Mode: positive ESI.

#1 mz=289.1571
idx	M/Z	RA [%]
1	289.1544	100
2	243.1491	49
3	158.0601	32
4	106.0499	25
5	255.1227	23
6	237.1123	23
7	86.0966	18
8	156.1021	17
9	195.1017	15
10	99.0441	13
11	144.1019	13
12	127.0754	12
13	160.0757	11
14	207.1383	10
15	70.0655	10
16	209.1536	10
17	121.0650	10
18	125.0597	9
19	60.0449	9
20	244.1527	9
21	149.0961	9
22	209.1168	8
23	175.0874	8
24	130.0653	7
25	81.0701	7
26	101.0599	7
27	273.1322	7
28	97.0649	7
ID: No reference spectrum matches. Formula: undetermined. Fragments with one fitting formula: 121.0650 C8H9O+, 106.0499 C3H8NO3+, 86.0966 C5H12N+, 81.0701 C6H9+, 70.0655 C4H8N+, 60.0449 C2H6NO+. Possible markers: 86.0966 (leucine or isoleucine immonium), 70.0655 (proline immonium). RT = 2.0 min

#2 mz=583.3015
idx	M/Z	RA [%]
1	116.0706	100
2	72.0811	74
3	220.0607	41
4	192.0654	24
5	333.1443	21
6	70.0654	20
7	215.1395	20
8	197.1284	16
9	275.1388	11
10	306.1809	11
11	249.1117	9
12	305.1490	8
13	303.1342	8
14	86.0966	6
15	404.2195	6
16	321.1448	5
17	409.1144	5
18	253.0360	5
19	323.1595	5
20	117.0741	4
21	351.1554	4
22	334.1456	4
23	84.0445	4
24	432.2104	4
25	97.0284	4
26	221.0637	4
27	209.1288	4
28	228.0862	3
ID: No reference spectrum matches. Ranked ion formulas (unconfirmed): C32H43N2O8+ (score 0.10, explains 93%). Fragments with one fitting formula: 116.0706 C5H10NO2+, 86.0966 C5H12N+, 72.0811 C4H10N+, 70.0654 C4H8N+. Possible markers: 70.0654 (proline immonium). RT = 2.0 min

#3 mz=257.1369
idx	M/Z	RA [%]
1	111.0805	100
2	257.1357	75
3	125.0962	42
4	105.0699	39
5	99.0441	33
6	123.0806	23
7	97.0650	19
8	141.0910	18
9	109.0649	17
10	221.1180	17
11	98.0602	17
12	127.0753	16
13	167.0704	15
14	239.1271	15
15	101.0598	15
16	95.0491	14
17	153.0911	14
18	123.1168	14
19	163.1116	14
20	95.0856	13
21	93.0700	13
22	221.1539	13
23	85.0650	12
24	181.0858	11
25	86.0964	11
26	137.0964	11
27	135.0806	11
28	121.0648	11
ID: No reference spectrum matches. Formula: undetermined. Precursor loses H2O to 239.1271. Fragments with one fitting formula: 137.0964 C9H13O+, 123.1168 C9H15+, 105.0699 C8H9+, 95.0856 C7H11+, 93.0700 C7H9+, 86.0964 C5H12N+, 85.0650 C5H9O+. RT = 1.9 min

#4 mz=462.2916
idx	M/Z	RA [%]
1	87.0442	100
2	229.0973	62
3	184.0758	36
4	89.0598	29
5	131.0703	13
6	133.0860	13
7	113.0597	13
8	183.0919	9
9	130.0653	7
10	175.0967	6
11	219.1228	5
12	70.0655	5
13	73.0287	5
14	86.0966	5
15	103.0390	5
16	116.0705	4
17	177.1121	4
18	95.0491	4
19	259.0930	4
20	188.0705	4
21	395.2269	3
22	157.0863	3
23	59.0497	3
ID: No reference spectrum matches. Formula: undetermined. Fragments with one fitting formula: 130.0653 C9H8N+, 89.0598 C4H9O2+, 87.0442 C4H7O2+, 70.0655 C4H8N+. Possible markers: 89.0598 (polyethylene glycol unit). RT = 2.0 min

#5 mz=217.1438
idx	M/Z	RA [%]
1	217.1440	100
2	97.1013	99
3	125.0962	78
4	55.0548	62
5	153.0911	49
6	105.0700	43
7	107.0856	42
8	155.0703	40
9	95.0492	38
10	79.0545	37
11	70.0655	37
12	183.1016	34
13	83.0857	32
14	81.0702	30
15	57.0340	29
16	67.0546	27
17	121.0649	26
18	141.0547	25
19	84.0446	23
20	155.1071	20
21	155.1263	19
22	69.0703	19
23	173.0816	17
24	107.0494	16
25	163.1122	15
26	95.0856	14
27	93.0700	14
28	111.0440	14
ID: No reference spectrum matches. Formula: undetermined. Precursor loses 3 H2O to 163.1122. Fragments with one fitting formula: 155.1071 C9H15O2+, 97.1013 C7H13+, 95.0856 C7H11+, 83.0857 C6H11+, 81.0702 C6H9+, 70.0655 C4H8N+, 69.0703 C5H9+, 67.0546 C5H7+, 57.0340 C3H5O+, 55.0548 C4H7+. Possible markers: 70.0655 (proline immonium). RT = 2.0 min

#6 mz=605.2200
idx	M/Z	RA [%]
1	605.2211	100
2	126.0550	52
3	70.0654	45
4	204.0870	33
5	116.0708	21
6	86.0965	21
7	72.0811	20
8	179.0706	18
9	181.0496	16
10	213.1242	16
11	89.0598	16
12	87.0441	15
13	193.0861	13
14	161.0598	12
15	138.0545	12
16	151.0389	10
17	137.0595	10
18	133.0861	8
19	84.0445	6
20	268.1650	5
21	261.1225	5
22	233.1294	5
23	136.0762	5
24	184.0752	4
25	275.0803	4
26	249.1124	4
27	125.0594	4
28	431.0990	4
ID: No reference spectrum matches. Ranked ion formulas (unconfirmed): C25H37N2O15+ (score 0.22, explains 97%). Fragments with one fitting formula: 136.0762 C8H10NO+, 116.0708 C5H10NO2+, 89.0598 C4H9O2+, 87.0441 C4H7O2+, 86.0965 C5H12N+, 84.0445 C4H6NO+, 72.0811 C4H10N+, 70.0654 C4H8N+. Possible markers: 89.0598 (polyethylene glycol unit), 70.0654 (proline immonium). RT = 2.0 min

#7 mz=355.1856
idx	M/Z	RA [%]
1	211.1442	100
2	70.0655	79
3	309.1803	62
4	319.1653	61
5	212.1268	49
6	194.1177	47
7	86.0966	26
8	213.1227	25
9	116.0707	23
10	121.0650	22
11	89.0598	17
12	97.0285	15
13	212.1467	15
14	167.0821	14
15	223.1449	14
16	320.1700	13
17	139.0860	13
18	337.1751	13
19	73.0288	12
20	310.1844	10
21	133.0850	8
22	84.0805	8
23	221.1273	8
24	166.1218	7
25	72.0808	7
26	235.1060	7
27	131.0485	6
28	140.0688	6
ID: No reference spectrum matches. Ranked ion formulas (unconfirmed): C17H27N2O6+ (score 0.83, explains 83%). If right, neutral C17H26N2O6, [M+H]+. Under C17H27N2O6+: fragment formulas: 337.1751 C17H25N2O5+, 319.1653 C17H23N2O4+, 309.1803 C16H25N2O4+, 223.1449 C12H19N2O2+, 213.1227 C10H17N2O3+, 211.1442 C11H19N2O2+, 194.1177 C11H16NO2+, 167.0821 C8H11N2O2+, 166.1218 C10H16NO+, 139.0860 C7H11N2O+, 131.0485 C9H7O+, 121.0650 C8H9O+, 116.0707 C5H10NO2+, 97.0285 C5H5O2+, 89.0598 C4H9O2+, 86.0966 C5H12N+, 84.0805 C5H10N+, 73.0288 C3H5O2+, 72.0808 C4H10N+, 70.0655 C4H8N+. Precursor loses H2O to 337.1751, 2 H2O to 319.1653, CH2O2 to 309.1803, C5H8O4 to 223.1449. RT = 1.9 min

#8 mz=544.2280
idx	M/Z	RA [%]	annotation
1	544.2265	100	precursor
2	163.0756	96	C10H11O2+
3	131.0492	73	C9H7O+
4	70.0655	46	C4H8N+
5	193.0859	36	C11H13O3+
6	382.1748	32	C19H25N3NaO4+
7	86.0967	29	C5H12N+
8	285.1210	28	C14H18N2NaO3+
9	283.1517	26
10	137.0599	25	C8H9O2+
11	424.1858	22
12	116.0707	21	C5H10NO2+
13	213.1236	21	C10H17N2O3+
14	138.0529	20	C5H9NNaO2+
15	175.0751	20	C11H11O2+
16	235.1061	17	C10H16N2NaO3+
17	167.0703	16	C9H11O3+
18	147.0444	16	C9H7O2+
19	151.0390	14	C8H7O3+
20	192.0631	14	C8H11NNaO3+
21	317.1387	13	C18H21O5+
22	230.0791	12	C11H13NNaO3+
23	327.1329	11
24	188.0685	11	C9H11NNaO2+
25	164.0790	11
26	151.0756	10	C9H11O2+
27	383.1779	9
28	162.0670	8	C8H8N3O+
ID: Ion C25H35N3NaO9+, likely [M+Na]+ of C25H35N3O9; structure open. Another ion of the same compound would help confirm this. RT = 1.9 min

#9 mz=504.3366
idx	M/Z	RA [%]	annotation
1	89.0598	100	C4H9O2+
2	133.0860	82	C6H13O3+
3	116.0707	42
4	131.0492	41	C9H7O+
5	181.0493	23	C9H9O4+
6	177.1122	22	C8H17O4+
7	70.0655	22
8	163.0754	17	C10H11O2+
9	459.2806	15	C20H43O11+
10	120.0809	14
11	103.0390	14	C4H7O3+
12	129.1022	13
13	151.0392	13	C8H7O3+
14	86.0964	12
15	87.0442	11	C4H7O2+
16	388.2064	10
17	84.0809	9
18	159.0915	6
19	318.1420	6
20	263.1389	6
21	258.0611	5
22	213.1231	5
23	264.1418	5
24	121.0844	5
25	370.1942	5
26	504.3365	5	precursor
27	117.0738	5
28	313.1046	5
ID: Tentative composition C22H50NO11+. Class: Organooxygen compounds. This scan alone may not settle the call. RT = 2.0 min

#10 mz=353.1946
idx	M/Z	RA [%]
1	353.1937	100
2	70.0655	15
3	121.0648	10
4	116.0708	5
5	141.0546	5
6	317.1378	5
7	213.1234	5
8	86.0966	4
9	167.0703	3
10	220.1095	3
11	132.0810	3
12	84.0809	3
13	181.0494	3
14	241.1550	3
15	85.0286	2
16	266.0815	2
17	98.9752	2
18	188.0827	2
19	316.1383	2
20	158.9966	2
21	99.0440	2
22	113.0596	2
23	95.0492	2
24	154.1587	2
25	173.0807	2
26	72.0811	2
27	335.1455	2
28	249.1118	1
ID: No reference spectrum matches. Formula: undetermined. Fragments with one fitting formula: 154.1587 C10H20N+, 132.0810 C9H10N+, 116.0708 C5H10NO2+, 86.0966 C5H12N+, 85.0286 C4H5O2+, 84.0809 C5H10N+, 72.0811 C4H10N+, 70.0655 C4H8N+. Possible markers: 86.0966 (leucine or isoleucine immonium), 84.0809 (lysine or pipecolate immonium), 70.0655 (proline immonium). RT = 2.0 min

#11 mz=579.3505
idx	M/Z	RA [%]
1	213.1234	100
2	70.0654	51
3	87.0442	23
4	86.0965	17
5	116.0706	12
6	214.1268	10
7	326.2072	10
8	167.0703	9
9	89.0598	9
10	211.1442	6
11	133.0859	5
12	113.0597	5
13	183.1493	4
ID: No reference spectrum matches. Formula: undetermined. Fragments with one fitting formula: 116.0706 C5H10NO2+, 89.0598 C4H9O2+, 87.0442 C4H7O2+, 86.0965 C5H12N+, 70.0654 C4H8N+. Possible markers: 86.0965 (leucine or isoleucine immonium), 70.0654 (proline immonium). RT = 2.0 min

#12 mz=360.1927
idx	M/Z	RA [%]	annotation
1	70.0655	100	C4H8N+
2	213.1235	52	C10H17N2O3+
3	217.1338	38	C13H17N2O+
4	120.0808	31	C8H10N+
5	245.1284	28	C14H17N2O2+
6	116.0706	27	C5H10NO2+
7	181.0495	18	C9H9O4+
8	86.0966	17	C5H12N+
9	163.0755	13	C10H11O2+
10	360.1925	10	precursor
11	218.1374	7
12	214.1271	7
13	121.0649	6	C8H9O+
14	246.1320	5
15	193.0859	5	C11H13O3+
16	89.0598	4
17	189.0904	4
18	72.0812	4
19	95.0490	4
20	59.0497	4
21	103.0751	3
22	71.0688	3
23	84.0808	3
ID: Likely Phe-Pro-Pro, NC(Cc1ccccc1)C(=O)N1CCCC1C(=O)N1CCCC1C(=O)O or a close isomer (C19H25N3O4, [M+H]+). RT = 2.0 min.
Candidates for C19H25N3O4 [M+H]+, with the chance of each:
Phe-Pro-Pro, NC(Cc1ccccc1)C(=O)N1CCCC1C(=O)N1CCCC1C(=O)O 0.72
not listed 0.28

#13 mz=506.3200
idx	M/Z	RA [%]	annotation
1	87.0442	100	C4H7O2+
2	89.0598	45	C4H9O2+
3	133.0860	21	C6H13O3+
4	113.0596	19	C6H9O2+
5	70.0655	16
6	181.0498	15	C9H9O4+
7	131.0703	13	C6H11O3+
8	131.0494	12	C9H7O+
9	116.0709	10
10	86.0966	8
11	103.0391	8	C4H7O3+
12	175.0968	7	C8H15O4+
13	213.1234	6
14	73.0288	5	C3H5O2+
15	95.0492	5	C6H7O+
16	177.1125	5	C8H17O4+
17	163.0752	4	C10H11O2+
18	69.0339	4
19	447.3483	4
20	73.0651	4
21	117.0910	4
22	88.0475	4
23	245.0956	4
24	90.0632	4
25	59.0497	4
26	279.0755	3
27	85.0285	3
28	134.0893	3
ID: Tentative composition C21H48NO12+. RT = 2.0 min.
Candidates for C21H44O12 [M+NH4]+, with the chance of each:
OCCOCCOCC(COCCOCCO)(COCCOCCO)COCCOCCO 0.10
COC(O)COCCOCCOCCOCCOCCOCCOCCOCCOCCO 0.05
not listed 0.85

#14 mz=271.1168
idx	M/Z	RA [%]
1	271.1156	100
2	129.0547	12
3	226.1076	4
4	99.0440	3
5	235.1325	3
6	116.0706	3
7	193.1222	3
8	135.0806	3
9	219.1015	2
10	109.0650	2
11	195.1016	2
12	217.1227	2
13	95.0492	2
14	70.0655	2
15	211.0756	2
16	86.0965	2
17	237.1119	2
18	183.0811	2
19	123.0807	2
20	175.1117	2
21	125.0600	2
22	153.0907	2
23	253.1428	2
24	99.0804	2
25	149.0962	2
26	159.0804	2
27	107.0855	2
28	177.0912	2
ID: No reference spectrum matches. Formula: undetermined. Precursor loses C6H10O4 to 125.0600, C6H10O5 to 109.0650. Fragments with one fitting formula: 125.0600 C7H9O2+, 123.0807 C8H11O+, 116.0706 C5H10NO2+, 107.0855 C8H11+, 86.0965 C5H12N+, 70.0655 C4H8N+. Possible markers: 86.0965 (leucine or isoleucine immonium), 70.0655 (proline immonium). RT = 2.0 min

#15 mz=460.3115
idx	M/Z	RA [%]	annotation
1	89.0598	100	C4H9O2+
2	133.0860	80	C6H13O3+
3	415.2542	28	C18H39O10+
4	177.1123	26	C8H17O4+
5	116.0707	13
6	86.0966	13
7	70.0655	10
8	460.3132	8	precursor
9	103.0391	7	C4H7O3+
10	87.0441	7	C4H7O2+
11	416.2576	6
12	134.0892	5
13	221.1384	4	C10H21O5+
14	90.0632	4
15	72.0812	3
16	371.2276	3
ID: [M+NH4]+ of C20H42O10; best candidate, uncertain: PEG-10EO, CCOCCOCCOCCOCCOCCOCCOCCOCCOCCO. RT = 1.9 min.
Candidates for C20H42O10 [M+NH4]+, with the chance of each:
PEG-10EO, CCOCCOCCOCCOCCOCCOCCOCCOCCOCCO 0.54
not listed 0.46

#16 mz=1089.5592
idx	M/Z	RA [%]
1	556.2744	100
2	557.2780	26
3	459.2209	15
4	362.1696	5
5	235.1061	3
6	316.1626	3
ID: Ion formula C52H78N10NaO14+; adduct and structure open. Another ion of the same compound would help confirm this. Some main peaks are unassigned, so the spectrum may be mixed. RT = 2.0 min

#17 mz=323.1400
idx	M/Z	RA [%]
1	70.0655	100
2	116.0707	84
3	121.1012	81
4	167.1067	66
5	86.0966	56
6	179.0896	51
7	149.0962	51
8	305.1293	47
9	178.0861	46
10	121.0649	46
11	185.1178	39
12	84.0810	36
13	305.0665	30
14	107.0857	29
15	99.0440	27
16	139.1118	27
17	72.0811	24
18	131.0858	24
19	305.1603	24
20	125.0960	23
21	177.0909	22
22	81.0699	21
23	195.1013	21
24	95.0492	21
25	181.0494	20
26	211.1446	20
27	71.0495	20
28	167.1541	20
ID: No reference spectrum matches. Ranked ion formulas (unconfirmed): C19H19N2O3+ (score 0.37, explains 87%). Precursor loses H2O to 305.1293. Fragments with one fitting formula: 167.1541 C10H19N2+, 131.0858 C10H11+, 121.1012 C9H13+, 116.0707 C5H10NO2+, 107.0857 C8H11+, 86.0966 C5H12N+, 84.0810 C5H10N+, 81.0699 C6H9+, 72.0811 C4H10N+, 71.0495 C4H7O+, 70.0655 C4H8N+. Possible markers: 86.0966 (leucine or isoleucine immonium), 84.0810 (lysine or pipecolate immonium), 70.0655 (proline immonium). RT = 1.9 min

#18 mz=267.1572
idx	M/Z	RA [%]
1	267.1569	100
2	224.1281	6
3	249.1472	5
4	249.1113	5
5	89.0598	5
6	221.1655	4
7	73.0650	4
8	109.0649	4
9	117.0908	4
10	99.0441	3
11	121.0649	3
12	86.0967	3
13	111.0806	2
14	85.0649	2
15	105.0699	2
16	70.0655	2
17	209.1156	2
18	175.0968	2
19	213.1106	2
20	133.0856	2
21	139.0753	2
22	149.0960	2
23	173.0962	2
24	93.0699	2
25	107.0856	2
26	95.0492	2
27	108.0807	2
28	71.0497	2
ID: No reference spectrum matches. Formula: undetermined. Precursor loses H2O to 249.1472. Fragments with one fitting formula: 108.0807 C7H10N+, 107.0856 C8H11+, 105.0699 C8H9+, 93.0699 C7H9+, 89.0598 C4H9O2+, 86.0967 C5H12N+, 73.0650 C4H9O+, 71.0497 C4H7O+, 70.0655 C4H8N+. Possible markers: 89.0598 (polyethylene glycol unit), 86.0967 (leucine or isoleucine immonium), 70.0655 (proline immonium). RT = 1.9 min

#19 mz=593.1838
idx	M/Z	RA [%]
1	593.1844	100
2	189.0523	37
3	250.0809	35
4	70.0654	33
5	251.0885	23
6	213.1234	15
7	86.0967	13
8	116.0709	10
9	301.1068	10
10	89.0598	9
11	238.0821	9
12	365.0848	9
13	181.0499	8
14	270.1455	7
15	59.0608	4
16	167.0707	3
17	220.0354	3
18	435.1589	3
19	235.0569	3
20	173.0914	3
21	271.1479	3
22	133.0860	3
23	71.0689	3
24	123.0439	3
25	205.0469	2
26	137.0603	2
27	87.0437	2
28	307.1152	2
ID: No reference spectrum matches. Formula: undetermined. Fragments with one fitting formula: 173.0914 C7H13N2O3+, 116.0709 C5H10NO2+, 89.0598 C4H9O2+, 87.0437 C4H7O2+, 86.0967 C5H12N+, 70.0654 C4H8N+, 59.0608 C2H7N2+. Possible markers: 89.0598 (polyethylene glycol unit), 86.0967 (leucine or isoleucine immonium), 70.0654 (proline immonium). RT = 2.0 min

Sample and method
Organism: Homo sapiens
Mass spectrometer: Q Exactive
Time: day 14
Material: feces
Method: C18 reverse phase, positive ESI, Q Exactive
Extract: ethanol-water (9:1)
